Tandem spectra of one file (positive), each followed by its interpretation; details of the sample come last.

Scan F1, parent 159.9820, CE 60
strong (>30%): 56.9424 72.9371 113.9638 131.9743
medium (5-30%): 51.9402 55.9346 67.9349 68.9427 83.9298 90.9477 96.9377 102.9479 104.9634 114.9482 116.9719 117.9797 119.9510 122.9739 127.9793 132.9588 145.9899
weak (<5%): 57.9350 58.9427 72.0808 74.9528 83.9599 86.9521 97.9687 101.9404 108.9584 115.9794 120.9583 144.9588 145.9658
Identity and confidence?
Reads as inorganic or metal-containing ion. The spectrum may be mixed. It comes off at 13.2 min.

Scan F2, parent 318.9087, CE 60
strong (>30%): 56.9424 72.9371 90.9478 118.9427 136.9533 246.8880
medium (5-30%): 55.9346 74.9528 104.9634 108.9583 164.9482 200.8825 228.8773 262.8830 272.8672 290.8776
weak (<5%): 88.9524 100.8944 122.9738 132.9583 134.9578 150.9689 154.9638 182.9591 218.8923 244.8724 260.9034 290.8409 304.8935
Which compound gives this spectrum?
Reads as inorganic or metal-containing ion. It comes off at 13.2 min.

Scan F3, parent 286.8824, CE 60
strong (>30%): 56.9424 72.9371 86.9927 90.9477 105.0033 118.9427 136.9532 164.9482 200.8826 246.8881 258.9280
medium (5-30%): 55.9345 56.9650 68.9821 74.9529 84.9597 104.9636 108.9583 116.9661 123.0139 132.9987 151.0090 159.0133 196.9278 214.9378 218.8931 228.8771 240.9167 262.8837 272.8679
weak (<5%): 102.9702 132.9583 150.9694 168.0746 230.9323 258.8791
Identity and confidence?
Reads as inorganic or metal-containing ion. It comes off at 13.2 min.

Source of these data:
Mass spectrometer: Thermo Q Exactive Orbitrap
Material: cytokinin standard mix
Run type: standard
Method: positive mode, data-dependent top5 MS2
Sample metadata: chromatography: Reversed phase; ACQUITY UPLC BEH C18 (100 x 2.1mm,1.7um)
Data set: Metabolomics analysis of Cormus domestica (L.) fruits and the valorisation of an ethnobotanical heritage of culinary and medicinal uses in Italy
